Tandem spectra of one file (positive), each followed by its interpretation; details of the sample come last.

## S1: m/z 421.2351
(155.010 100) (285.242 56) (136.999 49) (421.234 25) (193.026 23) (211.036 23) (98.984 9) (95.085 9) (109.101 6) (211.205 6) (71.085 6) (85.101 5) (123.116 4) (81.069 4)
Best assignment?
Probably LPG 14:0, C20H41O9P, as [M+H-2H2O]+. Estimated probability 0.75. Elutes at 9.1 min.
Peak assignments: m/z 421.234 C20H38O7P+ (precursor); m/z 285.242 C17H33O3+; m/z 211.205 C14H27O+; m/z 211.036 C6H12O6P+; m/z 193.026 C6H10O5P+; m/z 155.010 C3H8O5P+; m/z 136.999 C3H6O4P+; m/z 109.101 C8H13+; m/z 98.984 H4O4P+; m/z 95.085 C7H11+; m/z 85.101 C6H13+; m/z 71.085 C5H11+

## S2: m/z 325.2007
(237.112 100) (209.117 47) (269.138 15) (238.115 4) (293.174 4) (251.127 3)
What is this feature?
Likely formula C18H28O5 ([M+H]+, ion C18H29O5+). Estimated probability 0.82. Elutes at 9.1 min.
Peak assignments: m/z 269.138 C14H21O5+ (loss of C4H8); m/z 237.112 C13H17O4+ (loss of C5H12O); m/z 209.117 C12H17O3+

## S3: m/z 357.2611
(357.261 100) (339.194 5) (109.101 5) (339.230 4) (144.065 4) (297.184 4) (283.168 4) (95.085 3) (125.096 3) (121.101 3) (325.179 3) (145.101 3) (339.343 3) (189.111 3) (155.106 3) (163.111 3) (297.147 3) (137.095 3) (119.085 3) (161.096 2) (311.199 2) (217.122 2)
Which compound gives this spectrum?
Ion formula C18H38NaO5+; adduct and structure open. This ion alone may not settle the call. Elutes at 9.5 min.

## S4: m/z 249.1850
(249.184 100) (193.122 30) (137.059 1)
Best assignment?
Likely 3',5'-Bis(tert-butyl)-4'-hydroxyacetophenone, CC(=O)c1cc(C(C)(C)C)c(O)c(C(C)(C)C)c1 (C16H24O2, [M+H]+). Estimated probability 0.75. Elutes at 9.4 min.
Structure candidates for C16H24O2 [M+H]+, most likely first: 3',5'-Bis(tert-butyl)-4'-hydroxyacetophenone, CC(=O)c1cc(C(C)(C)C)c(O)c(C(C)(C)C)c1, p=0.75; 1-(3,5-ditert-butyl-2-hydroxyphenyl)ethanone, CC(=O)c1cc(C(C)(C)C)cc(C(C)(C)C)c1O, p=0.03; 7-tert-butyl-2,2,8-trimethyl-3,4-dihydrochromen-6-ol, Cc1c2c(cc(O)c1C(C)(C)C)CCC(C)(C)O2, p=0.03; none of these, p=0.19
Peak assignments: m/z 249.184 C16H25O2+ (precursor); m/z 193.122 C12H17O2+ (loss of C4H8)

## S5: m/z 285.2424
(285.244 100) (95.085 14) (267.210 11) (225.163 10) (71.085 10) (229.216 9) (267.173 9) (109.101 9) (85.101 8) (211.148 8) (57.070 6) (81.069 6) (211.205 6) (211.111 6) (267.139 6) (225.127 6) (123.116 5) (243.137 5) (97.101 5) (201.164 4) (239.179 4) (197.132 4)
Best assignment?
Ion formula C17H33O3+; adduct and structure open. Elutes at 9.1 min.

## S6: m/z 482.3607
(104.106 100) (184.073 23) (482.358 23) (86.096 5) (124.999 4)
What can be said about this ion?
Probably LPC O-16:0, C24H52NO6P, as [M+H]+. Estimated probability 0.84. Elutes at 9.5 min.
Peak assignments: m/z 482.358 C24H53NO6P+ (precursor); m/z 184.073 C5H15NO4P+; m/z 124.999 C2H6O4P+; m/z 104.106 C5H14NO+; m/z 86.096 C5H12N+

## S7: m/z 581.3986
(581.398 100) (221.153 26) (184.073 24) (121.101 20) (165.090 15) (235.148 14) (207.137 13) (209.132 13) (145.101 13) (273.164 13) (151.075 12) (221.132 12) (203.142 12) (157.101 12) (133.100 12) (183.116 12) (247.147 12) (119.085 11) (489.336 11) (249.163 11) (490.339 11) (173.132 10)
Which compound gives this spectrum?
Fragments with one fitting formula: 173.132 C13H17+, 165.090 C10H13O2+, 157.101 C12H13+, 145.101 C11H13+, 133.100 C10H13+, 121.101 C9H13+. Elutes at 9.3 min.

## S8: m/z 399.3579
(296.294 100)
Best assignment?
Likely formula C23H46N2O3 ([M+H]+, ion C23H47N2O3+). Class: Carboxylic acids and derivatives. This scan alone may not settle the call. Estimated probability 0.90. Elutes at 9.2 min.
Structure candidates for C23H46N2O3 [M+H]+, most likely first: pendecamaine, CCCCCCCCCCCCCCCC(=O)NCCC[N+](C)(C)CC(=O)[O-], p=0.46; none of these, p=0.54
Peak assignments: m/z 296.294 C19H38NO+

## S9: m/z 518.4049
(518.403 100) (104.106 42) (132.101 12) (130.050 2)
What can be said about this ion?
Tentatively LDGCC 18:0, CCCCCCCCCCCCCCCCCC(=O)OCC(O)COC(OCC[N+](C)(C)C)C(=O)[O-] or a related isomer (C28H55NO7, [M+H]+). Estimated probability 0.61. Elutes at 9.7 min.
Structure candidates for C28H55NO7 [M+H]+, most likely first: LDGCC 18:0, CCCCCCCCCCCCCCCCCC(=O)OCC(O)COC(OCC[N+](C)(C)C)C(=O)[O-], p=0.61; none of these, p=0.39
Peak assignments: m/z 518.403 C28H56NO7+ (precursor); m/z 132.101 C6H14NO2+; m/z 130.050 C5H8NO3+; m/z 104.106 C5H14NO+

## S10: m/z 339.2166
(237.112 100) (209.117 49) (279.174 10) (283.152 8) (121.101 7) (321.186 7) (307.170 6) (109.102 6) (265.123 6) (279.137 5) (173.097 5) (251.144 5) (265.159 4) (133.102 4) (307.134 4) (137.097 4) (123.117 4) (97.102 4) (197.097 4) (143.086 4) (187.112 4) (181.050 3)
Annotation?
Ion formula probably C19H31O5+. Estimated probability 0.61. Elutes at 9.4 min.
Peak assignments: m/z 237.112 C13H17O4+; m/z 209.117 C12H17O3+; m/z 121.101 C9H13+; m/z 109.102 C8H13+

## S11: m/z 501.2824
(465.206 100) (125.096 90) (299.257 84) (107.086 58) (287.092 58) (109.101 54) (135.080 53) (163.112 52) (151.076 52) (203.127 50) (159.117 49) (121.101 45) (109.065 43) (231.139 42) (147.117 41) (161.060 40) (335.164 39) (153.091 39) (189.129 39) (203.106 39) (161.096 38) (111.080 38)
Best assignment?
Ion formula probably C27H42NaO7+. This scan alone may not settle the call. Estimated probability 0.80. Elutes at 9.0 min.
Peak assignments: m/z 299.257 C18H35O3+; m/z 203.127 C10H19O4+; m/z 203.106 C13H15O2+; m/z 163.112 C11H15O+; m/z 161.096 C11H13O+; m/z 161.060 C10H9O2+; m/z 159.117 C12H15+; m/z 153.091 C9H13O2+; m/z 151.076 C9H11O2+; m/z 135.080 C9H11O+; m/z 125.096 C8H13O+; m/z 121.101 C9H13+; m/z 111.080 C7H11O+; m/z 109.101 C8H13+; m/z 109.065 C7H9O+; m/z 107.086 C8H11+

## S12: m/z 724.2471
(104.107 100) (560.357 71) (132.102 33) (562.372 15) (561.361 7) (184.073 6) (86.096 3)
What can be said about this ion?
Fragments with one fitting formula: 132.102 C6H14NO2+, 104.107 C5H14NO+. Elutes at 9.2 min.

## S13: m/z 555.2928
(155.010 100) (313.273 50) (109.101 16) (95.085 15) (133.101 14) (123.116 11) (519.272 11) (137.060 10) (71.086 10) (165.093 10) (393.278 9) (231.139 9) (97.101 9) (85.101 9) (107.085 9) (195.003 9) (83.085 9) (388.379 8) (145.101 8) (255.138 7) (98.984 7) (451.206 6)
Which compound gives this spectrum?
A weak lead: LPI 16:0, C25H49O12P, [M+H-H2O]+. This scan alone may not settle the call. Estimated probability 0.51. Elutes at 9.5 min.
Peak assignments: m/z 313.273 C19H37O3+; m/z 255.138 C17H19O2+; m/z 155.010 C3H8O5P+; m/z 145.101 C11H13+; m/z 137.060 C8H9O2+; m/z 133.101 C10H13+; m/z 123.116 C9H15+; m/z 109.101 C8H13+; m/z 107.085 C8H11+; m/z 98.984 H4O4P+; m/z 97.101 C7H13+; m/z 95.085 C7H11+; m/z 85.101 C6H13+; m/z 83.085 C6H11+; m/z 71.086 C5H11+

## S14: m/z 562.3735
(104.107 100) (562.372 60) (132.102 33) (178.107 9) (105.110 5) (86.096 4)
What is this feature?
Tentatively LDGCC 22:6, CCC=CCC=CCC=CCC=CCC=CCC=CCCC(=O)OCC(O)COC(OCC[N+](C)(C)C)C(=O)[O-] or a related isomer (C32H51NO7, [M+H]+). Estimated probability 0.66. Elutes at 8.9 min.
Structure candidates for C32H51NO7 [M+H]+, most likely first: LDGCC 22:6, CCC=CCC=CCC=CCC=CCC=CCC=CCCC(=O)OCC(O)COC(OCC[N+](C)(C)C)C(=O)[O-], p=0.66; CCC=CCC=CCC=CCC=CCC=CCC=CCCC(=O)OC(CO)COC(OCC[N+](C)(C)C)C(=O)[O-] (in silico), p=0.03; none of these, p=0.31
Peak assignments: m/z 562.372 C32H52NO7+ (precursor); m/z 178.107 C7H16NO4+; m/z 132.102 C6H14NO2+; m/z 104.107 C5H14NO+

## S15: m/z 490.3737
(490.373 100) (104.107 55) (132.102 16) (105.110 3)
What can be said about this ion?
[M+H]+ of C26H51NO7; probably LDGCC 16:0, CCCCCCCCCCCCCCCC(=O)OCC(O)COC(OCC[N+](C)(C)C)C(=O)[O-] or a near isomer. Estimated probability 0.84. Elutes at 9.2 min.
Structure candidates for C26H51NO7 [M+H]+, most likely first: LDGCC 16:0, CCCCCCCCCCCCCCCC(=O)OCC(O)COC(OCC[N+](C)(C)C)C(=O)[O-], p=0.84; none of these, p=0.16
Peak assignments: m/z 490.373 C26H52NO7+ (precursor); m/z 132.102 C6H14NO2+; m/z 104.107 C5H14NO+

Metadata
Source given for the study: environmental samples
MS platform: LTQ Orbitrap Elite
Site: Imperial Beach
Method: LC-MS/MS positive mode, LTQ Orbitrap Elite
Setting: surf zone
Latitude and longitude as deposited: 32.58 N, 117.13 W
Material: seawater or river water
Extract: PPL solid-phase extraction
Project: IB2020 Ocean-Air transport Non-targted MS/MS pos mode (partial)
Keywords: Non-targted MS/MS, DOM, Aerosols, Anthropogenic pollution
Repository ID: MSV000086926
